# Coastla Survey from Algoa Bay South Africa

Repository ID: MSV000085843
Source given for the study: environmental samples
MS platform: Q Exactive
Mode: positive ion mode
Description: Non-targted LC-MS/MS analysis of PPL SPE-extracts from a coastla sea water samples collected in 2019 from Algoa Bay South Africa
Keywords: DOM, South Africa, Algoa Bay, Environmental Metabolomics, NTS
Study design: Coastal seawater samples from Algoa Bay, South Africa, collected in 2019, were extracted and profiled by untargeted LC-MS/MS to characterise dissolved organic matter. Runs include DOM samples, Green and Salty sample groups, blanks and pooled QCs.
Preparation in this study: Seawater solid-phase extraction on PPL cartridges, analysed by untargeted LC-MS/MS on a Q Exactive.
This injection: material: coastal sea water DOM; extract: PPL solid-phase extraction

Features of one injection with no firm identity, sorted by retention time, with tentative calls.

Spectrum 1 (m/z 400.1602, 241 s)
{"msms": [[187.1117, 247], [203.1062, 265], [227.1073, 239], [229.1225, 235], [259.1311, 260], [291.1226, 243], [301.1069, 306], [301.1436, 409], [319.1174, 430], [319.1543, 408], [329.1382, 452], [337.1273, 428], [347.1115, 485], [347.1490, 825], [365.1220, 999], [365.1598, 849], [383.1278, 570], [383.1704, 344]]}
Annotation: Best ion formula, uncertain: C18H26NO9+. Another ion of the same compound would help confirm this.

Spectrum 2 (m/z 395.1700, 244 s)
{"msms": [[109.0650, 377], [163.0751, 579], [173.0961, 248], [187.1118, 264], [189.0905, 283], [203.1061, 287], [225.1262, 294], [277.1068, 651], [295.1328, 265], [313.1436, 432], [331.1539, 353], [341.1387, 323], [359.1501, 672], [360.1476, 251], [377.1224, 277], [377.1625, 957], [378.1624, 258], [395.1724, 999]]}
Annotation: Best ion formula, uncertain: C20H27O8+.
Fragment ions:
  395.1724 C20H27O8+ precursor
  359.1501 C20H23O6+ (loss of 2 H2O)
  341.1387 C20H21O5+ (loss of 3 H2O)
  331.1539 C19H23O5+ (loss of CH2O2 + H2O)
  313.1436 C19H21O4+ (loss of CH6O4)
  295.1328 C19H19O3+ (loss of CH8O5)
  277.1068 C15H17O5+ (loss of C5H10O3)
  189.0905 C12H13O2+
  187.1118 C13H15O+
  173.0961 C12H13O+
  163.0751 C10H11O2+
  109.0650 C7H9O+

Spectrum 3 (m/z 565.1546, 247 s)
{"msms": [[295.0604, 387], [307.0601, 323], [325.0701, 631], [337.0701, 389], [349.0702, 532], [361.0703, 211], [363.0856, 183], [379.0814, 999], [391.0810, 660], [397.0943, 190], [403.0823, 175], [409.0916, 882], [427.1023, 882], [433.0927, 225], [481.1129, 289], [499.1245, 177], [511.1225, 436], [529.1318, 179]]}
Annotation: Composition C26H29O14+; not identified further.

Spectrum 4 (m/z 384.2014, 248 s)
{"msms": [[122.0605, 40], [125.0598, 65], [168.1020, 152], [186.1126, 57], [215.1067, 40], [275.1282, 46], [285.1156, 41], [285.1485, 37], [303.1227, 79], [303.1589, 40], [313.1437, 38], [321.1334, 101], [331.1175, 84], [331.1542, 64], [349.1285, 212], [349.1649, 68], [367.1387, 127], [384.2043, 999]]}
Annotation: Composition C19H30NO7+; not identified further.
Fragment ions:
  384.2043 C19H30NO7+ precursor
  349.1649 C19H25O6+ (loss of H2O + NH3)
  331.1542 C19H23O5+ (loss of 2 H2O + NH3)
  321.1334 C17H21O6+ (loss of C2H9NO)
  313.1437 C19H21O4+ (loss of H9NO3)
  303.1589 C18H23O4+ (loss of CH7NO3)
  303.1227 C17H19O5+ (loss of C2H11NO2)
  285.1485 C18H21O3+ (loss of CH9NO4)
  275.1282 C16H19O4+ (loss of C3H11NO3)
  186.1126 C9H16NO3+ (loss of C10H14O4)
  168.1020 C9H14NO2+
  125.0598 C7H9O2+

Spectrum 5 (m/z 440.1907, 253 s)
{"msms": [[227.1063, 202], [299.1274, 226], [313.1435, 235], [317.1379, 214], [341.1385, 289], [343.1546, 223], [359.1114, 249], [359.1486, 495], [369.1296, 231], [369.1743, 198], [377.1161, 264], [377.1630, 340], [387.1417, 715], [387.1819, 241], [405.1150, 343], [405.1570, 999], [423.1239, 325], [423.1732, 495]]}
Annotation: Composition C21H30NO9+; not identified further. This scan alone may not settle the call.

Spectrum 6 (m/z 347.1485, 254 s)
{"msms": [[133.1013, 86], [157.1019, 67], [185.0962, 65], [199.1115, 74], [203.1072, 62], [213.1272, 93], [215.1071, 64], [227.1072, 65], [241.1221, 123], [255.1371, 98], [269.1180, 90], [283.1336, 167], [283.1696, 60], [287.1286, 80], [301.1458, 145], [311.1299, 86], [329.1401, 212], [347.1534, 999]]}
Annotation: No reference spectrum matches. No confident formula. Precursor loses H2O to 329.1401, C2H4O2 to 287.1286, CH2O2 + H2O to 283.1336, C6H10O5 to 185.0962. Small ions: 157.1019 C12H13+.

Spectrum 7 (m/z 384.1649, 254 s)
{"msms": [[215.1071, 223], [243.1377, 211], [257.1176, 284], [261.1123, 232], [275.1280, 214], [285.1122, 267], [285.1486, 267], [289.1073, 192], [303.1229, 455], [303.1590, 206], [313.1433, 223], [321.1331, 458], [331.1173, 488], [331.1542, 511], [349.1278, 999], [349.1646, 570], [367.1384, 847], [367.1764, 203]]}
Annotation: C18H26NO8+; most likely C18H22O8 as [M+NH4]+. No structure assigned.
Fragment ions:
  331.1173 C18H19O6+ (loss of 2 H2O + NH3)
  321.1331 C17H21O6+ (loss of CH5NO2)
  303.1229 C17H19O5+ (loss of CH7NO3)
  289.1073 C16H17O5+ (loss of C2H9NO3)
  285.1122 C17H17O4+ (loss of CH9NO4)
  275.1280 C16H19O4+ (loss of C2H7NO4)
  261.1123 C15H17O4+ (loss of C3H9NO4)
  257.1176 C16H17O3+ (loss of C2H9NO5)
  243.1377 C16H19O2+ (loss of C2H7NO6)
  215.1071 C14H15O2+ (loss of C4H11NO6)

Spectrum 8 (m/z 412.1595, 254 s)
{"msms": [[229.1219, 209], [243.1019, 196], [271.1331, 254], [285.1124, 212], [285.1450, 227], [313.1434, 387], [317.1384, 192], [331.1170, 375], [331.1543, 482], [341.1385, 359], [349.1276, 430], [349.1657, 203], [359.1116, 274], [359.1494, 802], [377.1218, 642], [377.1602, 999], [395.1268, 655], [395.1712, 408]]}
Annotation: Composition C19H26NO9+; not identified further.

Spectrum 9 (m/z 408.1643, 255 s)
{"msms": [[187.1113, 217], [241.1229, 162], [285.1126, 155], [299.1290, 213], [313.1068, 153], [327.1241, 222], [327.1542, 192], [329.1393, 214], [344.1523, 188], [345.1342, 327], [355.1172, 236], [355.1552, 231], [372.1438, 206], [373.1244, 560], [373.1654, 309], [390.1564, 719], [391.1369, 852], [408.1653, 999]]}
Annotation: Best ion formula, uncertain: C20H26NO8+.
Fragment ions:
  408.1653 C20H26NO8+ precursor
  390.1564 C20H24NO7+ (loss of H2O)
  372.1438 C20H22NO6+ (loss of 2 H2O)
  345.1342 C19H21O6+ (loss of CH5NO2)
  329.1393 C19H21O5+ (loss of CH5NO3)
  327.1241 C19H19O5+ (loss of CH7NO3)
  313.1068 C18H17O5+ (loss of C2H9NO3)
  299.1290 C18H19O4+ (loss of C2H7NO4)
  285.1126 C17H17O4+ (loss of C3H9NO4)
  241.1229 C16H17O2+ (loss of C4H9NO6)
  187.1113 C13H15O+

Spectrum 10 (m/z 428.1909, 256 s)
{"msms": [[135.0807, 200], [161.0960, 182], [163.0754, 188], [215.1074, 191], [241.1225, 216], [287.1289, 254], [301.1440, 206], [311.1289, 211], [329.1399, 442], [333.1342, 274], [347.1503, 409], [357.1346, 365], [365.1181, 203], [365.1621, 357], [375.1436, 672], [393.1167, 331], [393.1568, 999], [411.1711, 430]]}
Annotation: C20H30NO9+; most likely C20H26O9 as [M+NH4]+. No structure assigned.
Fragment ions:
  375.1436 C20H23O7+ (loss of 2 H2O + NH3)
  357.1346 C20H21O6+ (loss of H9NO3)
  347.1503 C19H23O6+ (loss of CH7NO3)
  333.1342 C18H21O6+ (loss of C2H9NO3)
  329.1399 C19H21O5+ (loss of CH9NO4)
  311.1289 C19H19O4+ (loss of CH11NO5)
  301.1440 C18H21O4+ (loss of C2H9NO5)
  287.1289 C17H19O4+ (loss of C3H11NO5)
  215.1074 C14H15O2+
  163.0754 C10H11O2+
  161.0960 C11H13O+

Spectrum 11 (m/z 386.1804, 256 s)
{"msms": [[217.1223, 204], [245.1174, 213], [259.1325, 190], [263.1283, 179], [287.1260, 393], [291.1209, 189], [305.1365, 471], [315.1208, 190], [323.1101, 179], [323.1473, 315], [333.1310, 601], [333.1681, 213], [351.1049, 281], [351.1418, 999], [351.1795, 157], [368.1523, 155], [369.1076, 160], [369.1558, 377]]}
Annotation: Composition C18H28NO8+; not identified further. This scan alone may not settle the call.

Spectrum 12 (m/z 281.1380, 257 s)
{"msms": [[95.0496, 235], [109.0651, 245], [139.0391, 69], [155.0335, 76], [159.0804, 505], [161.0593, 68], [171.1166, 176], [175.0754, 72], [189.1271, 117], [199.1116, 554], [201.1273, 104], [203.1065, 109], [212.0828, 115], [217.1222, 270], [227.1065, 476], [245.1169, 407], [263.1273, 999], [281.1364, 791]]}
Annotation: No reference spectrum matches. No confident formula. Precursor loses H2O to 263.1273, 2 H2O to 245.1169, 3 H2O to 227.1065, CH2O2 + H2O to 217.1222. Small ions: 159.0804 C11H11O+, 139.0391 C7H7O3+, 109.0651 C7H9O+, 95.0496 C6H7O+.

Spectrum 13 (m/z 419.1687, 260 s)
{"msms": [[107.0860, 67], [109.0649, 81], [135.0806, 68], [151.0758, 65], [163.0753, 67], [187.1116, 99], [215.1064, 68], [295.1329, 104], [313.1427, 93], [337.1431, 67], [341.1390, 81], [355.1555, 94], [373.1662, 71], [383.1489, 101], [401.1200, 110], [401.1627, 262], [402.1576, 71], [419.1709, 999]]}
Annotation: Best ion formula, uncertain: C22H27O8+. Possibly formed in the source.
Fragment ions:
  419.1709 C22H27O8+ precursor
  383.1489 C22H23O6+ (loss of 2 H2O)
  373.1662 C21H25O6+ (loss of CH2O2)
  355.1555 C21H23O5+ (loss of CH2O2 + H2O)
  341.1390 C20H21O5+ (loss of C2H6O3)
  337.1431 C21H21O4+ (loss of CH6O4)
  295.1329 C19H19O3+ (loss of C3H8O5)
  215.1064 C14H15O2+
  187.1116 C13H15O+
  163.0753 C10H11O2+
  151.0758 C9H11O2+
  109.0649 C7H9O+
  107.0860 C8H11+

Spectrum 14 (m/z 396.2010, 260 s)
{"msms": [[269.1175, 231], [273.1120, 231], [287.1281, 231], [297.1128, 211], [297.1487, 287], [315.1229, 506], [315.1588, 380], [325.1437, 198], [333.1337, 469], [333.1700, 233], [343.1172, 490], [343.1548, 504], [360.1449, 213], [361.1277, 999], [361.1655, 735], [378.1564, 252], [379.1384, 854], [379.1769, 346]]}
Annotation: C20H30NO7+; most likely C20H26O7 as [M+NH4]+. No structure assigned.
Fragment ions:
  379.1769 C20H27O7+ (loss of NH3)
  361.1655 C20H25O6+ (loss of H2O + NH3)
  343.1548 C20H23O5+ (loss of 2 H2O + NH3)
  333.1700 C19H25O5+ (loss of CH5NO2)
  333.1337 C18H21O6+ (loss of C2H9NO)
  325.1437 C20H21O4+ (loss of H9NO3)
  315.1588 C19H23O4+ (loss of CH7NO3)
  315.1229 C18H19O5+ (loss of C2H11NO2)
  297.1487 C19H21O3+ (loss of CH9NO4)
  297.1128 C18H17O4+ (loss of C2H13NO3)
  287.1281 C17H19O4+ (loss of C3H11NO3)
  269.1175 C17H17O3+ (loss of C3H13NO4)

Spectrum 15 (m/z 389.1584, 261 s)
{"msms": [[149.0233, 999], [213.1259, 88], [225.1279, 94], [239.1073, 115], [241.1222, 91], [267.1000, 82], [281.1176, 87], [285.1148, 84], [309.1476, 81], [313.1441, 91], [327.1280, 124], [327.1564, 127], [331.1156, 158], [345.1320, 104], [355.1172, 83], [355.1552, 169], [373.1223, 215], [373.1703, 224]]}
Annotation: Best ion formula, uncertain: C21H25O7+. This scan alone may not settle the call.

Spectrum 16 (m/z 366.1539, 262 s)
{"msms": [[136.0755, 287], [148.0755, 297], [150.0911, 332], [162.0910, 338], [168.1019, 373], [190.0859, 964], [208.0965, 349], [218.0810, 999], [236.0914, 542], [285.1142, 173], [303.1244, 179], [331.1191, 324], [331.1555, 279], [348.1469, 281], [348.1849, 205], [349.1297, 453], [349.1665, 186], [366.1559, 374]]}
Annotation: C18H24NO7+; most likely C18H23NO7 as [M+H]+. No structure assigned.
Fragment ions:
  366.1559 C18H24NO7+ precursor
  349.1297 C18H21O7+ (loss of NH3)
  331.1191 C18H19O6+ (loss of H2O + NH3)
  303.1244 C17H19O5+ (loss of CH5NO2)
  236.0914 C12H14NO4+ (loss of C6H10O3)
  218.0810 C12H12NO3+ (loss of C6H12O4)
  208.0965 C11H14NO3+ (loss of C7H10O4)
  190.0859 C11H12NO2+ (loss of C7H12O5)
  168.1019 C9H14NO2+ (loss of C9H10O5)
  162.0910 C10H12NO+
  150.0911 C9H12NO+
  148.0755 C9H10NO+
  136.0755 C8H10NO+

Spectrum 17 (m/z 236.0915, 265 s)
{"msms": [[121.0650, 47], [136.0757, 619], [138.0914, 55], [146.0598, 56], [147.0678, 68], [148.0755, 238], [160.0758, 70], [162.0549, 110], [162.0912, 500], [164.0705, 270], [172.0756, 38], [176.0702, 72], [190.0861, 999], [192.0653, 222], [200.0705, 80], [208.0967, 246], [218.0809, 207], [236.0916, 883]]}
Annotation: C12H14NO4+; most likely C12H13NO4 as [M+H]+. No structure assigned.
Chance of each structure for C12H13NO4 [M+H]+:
  4-(4-methoxy-2-methylanilino)-4-oxobut-2-enoic acid, COc1ccc(NC(=O)C=CC(=O)O)c(C)c1 (0.28)
  not listed (0.72)
Fragment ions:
  236.0916 C12H14NO4+ precursor
  218.0809 C12H12NO3+ (loss of H2O)
  208.0967 C11H14NO3+ (loss of CO)
  200.0705 C12H10NO2+ (loss of 2 H2O)
  192.0653 C10H10NO3+ (loss of C2H4O)
  190.0861 C11H12NO2+ (loss of CH2O2)
  176.0702 C10H10NO2+ (loss of C2H4O2)
  164.0705 C9H10NO2+ (loss of C3H4O2)
  162.0912 C10H12NO+ (loss of C2H2O3)
  162.0549 C9H8NO2+ (loss of C3H6O2)
  160.0758 C10H10NO+ (loss of C2H4O3)
  148.0755 C9H10NO+ (loss of C3H4O3)
  146.0598 C9H8NO+ (loss of C3H6O3)
  138.0914 C8H12NO+ (loss of C4H2O3)
  136.0757 C8H10NO+ (loss of C4H4O3)
  121.0650 C8H9O+ (loss of C4H5NO3)

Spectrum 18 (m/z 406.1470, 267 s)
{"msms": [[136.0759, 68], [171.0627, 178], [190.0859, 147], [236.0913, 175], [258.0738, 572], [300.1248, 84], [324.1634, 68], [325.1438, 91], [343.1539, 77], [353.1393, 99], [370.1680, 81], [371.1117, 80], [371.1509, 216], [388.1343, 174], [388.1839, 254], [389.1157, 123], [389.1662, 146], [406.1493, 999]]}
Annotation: Composition C18H25NNaO8+; not identified further. Another ion of the same compound would help confirm this.

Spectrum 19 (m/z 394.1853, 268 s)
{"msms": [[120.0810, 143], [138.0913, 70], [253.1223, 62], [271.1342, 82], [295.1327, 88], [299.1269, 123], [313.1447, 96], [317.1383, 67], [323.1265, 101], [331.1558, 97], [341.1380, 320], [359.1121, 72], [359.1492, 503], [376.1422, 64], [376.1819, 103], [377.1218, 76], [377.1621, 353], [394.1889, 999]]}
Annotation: Composition C20H28NO7+; not identified further.

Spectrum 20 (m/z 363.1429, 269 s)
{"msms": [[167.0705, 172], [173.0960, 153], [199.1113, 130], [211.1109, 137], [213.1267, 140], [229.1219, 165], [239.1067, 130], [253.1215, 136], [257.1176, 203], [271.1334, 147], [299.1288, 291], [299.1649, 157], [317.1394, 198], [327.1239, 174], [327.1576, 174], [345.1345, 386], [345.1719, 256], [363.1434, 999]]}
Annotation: C19H23O7+; most likely C19H22O7 as [M+H]+. No structure assigned.
Chance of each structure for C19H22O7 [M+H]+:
  Nagilactone C, CC(C)c1oc(=O)cc2c1C(O)C1OC(=O)C3(C)C(O)C4OC4C2(C)C13 (0.15)
  not listed (0.85)
Fragment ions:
  363.1434 C19H23O7+ precursor
  345.1345 C19H21O6+ (loss of H2O)
  327.1239 C19H19O5+ (loss of 2 H2O)
  317.1394 C18H21O5+ (loss of CH2O2)
  299.1288 C18H19O4+ (loss of CH2O2 + H2O)
  271.1334 C17H19O3+ (loss of C2H4O4)
  257.1176 C16H17O3+ (loss of C3H6O4)
  239.1067 C16H15O2+ (loss of C3H8O5)
  229.1219 C15H17O2+ (loss of C4H6O5)
  199.1113 C14H15O+ (loss of C5H8O6)
  173.0960 C12H13O+ (loss of C7H10O6)
  167.0705 C9H11O3+ (loss of C10H12O4)

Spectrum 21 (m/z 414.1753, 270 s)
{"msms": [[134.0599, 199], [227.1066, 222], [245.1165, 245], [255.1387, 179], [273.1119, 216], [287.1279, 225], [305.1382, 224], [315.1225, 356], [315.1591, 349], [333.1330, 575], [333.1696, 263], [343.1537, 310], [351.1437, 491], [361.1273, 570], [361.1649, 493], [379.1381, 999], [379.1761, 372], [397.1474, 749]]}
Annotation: C19H28NO9+; most likely C19H24O9 as [M+NH4]+. No structure assigned.
Fragment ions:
  351.1437 C18H23O7+ (loss of CH5NO2)
  333.1330 C18H21O6+ (loss of CH7NO3)
  315.1225 C18H19O5+ (loss of CH9NO4)
  305.1382 C17H21O5+ (loss of C2H7NO4)
  287.1279 C17H19O4+ (loss of C2H9NO5)
  273.1119 C16H17O4+ (loss of C3H11NO5)
  255.1387 C17H19O2+ (loss of C2H9NO7)
  227.1066 C15H15O2+ (loss of C4H13NO7)

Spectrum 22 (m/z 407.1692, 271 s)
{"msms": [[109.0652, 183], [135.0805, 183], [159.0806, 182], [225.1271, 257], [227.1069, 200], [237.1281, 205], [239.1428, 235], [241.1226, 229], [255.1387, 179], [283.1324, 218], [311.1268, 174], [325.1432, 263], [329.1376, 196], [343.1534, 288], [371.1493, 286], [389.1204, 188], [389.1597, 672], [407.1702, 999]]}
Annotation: C21H27O8+; most likely C21H26O8 as [M+H]+. No structure assigned.
Chance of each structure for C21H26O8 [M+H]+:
  CC1=CC(=O)C(O)C2(C)C1CC1OC(=O)CC3(O)C4(C)OCC13C2C(=CO)C4O (0.06)
  C=C1C(O)C2(O)OCC34C(CC5C(C)=CC(=O)C(O)C5(C)C23)OC(=O)C(OC)C14 (0.04)
  not listed (0.90)
Fragment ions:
  407.1702 C21H27O8+ precursor
  389.1597 C21H25O7+ (loss of H2O)
  371.1493 C21H23O6+ (loss of 2 H2O)
  325.1432 C20H21O4+ (loss of CH6O4)
  255.1387 C17H19O2+ (loss of C4H8O6)
  241.1226 C16H17O2+ (loss of C5H10O6)
  239.1428 C17H19O+ (loss of C4H8O7)
  237.1281 C17H17O+ (loss of C4H10O7)
  227.1069 C15H15O2+ (loss of C6H12O6)
  225.1271 C16H17O+ (loss of C5H10O7)
  159.0806 C11H11O+
  109.0652 C7H9O+

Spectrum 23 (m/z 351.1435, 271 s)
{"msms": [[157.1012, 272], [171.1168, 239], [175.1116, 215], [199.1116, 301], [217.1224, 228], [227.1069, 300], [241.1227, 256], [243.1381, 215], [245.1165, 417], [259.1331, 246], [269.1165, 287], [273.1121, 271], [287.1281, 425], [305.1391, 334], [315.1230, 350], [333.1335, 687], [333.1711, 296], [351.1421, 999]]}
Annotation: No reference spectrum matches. No confident formula. Precursor loses H2O to 333.1335, 2 H2O to 315.1230, CH2O2 to 305.1391, CH2O2 + H2O to 287.1281. Small ions: 171.1168 C13H15+, 157.1012 C12H13+.

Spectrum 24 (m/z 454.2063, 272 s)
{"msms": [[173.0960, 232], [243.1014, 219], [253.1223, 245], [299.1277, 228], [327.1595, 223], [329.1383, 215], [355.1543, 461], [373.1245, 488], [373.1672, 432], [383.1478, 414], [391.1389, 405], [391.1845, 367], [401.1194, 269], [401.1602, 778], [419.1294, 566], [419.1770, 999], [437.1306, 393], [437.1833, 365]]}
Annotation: Composition C22H32NO9+; not identified further.
Fragment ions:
  401.1602 C22H25O7+ (loss of 2 H2O + NH3)
  391.1845 C17H29NO9+•
  391.1389 C20H23O8+ (loss of C2H9NO)
  355.1543 C21H23O5+ (loss of CH9NO4)
  329.1383 C19H21O5+ (loss of C3H11NO4)
  327.1595 C20H23O4+ (loss of C2H9NO5)
  243.1014 C15H15O3+
  173.0960 C12H13O+

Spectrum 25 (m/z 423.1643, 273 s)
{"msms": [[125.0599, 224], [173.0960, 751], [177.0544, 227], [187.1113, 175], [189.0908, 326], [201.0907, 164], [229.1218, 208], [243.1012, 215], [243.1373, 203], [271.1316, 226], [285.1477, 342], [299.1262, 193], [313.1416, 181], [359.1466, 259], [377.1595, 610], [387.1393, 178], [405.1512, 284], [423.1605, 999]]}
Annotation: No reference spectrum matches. No confident formula. Precursor loses CH2O2 to 377.1595, C6H12O6 to 243.1012. Small ions: 125.0599 C7H9O2+.
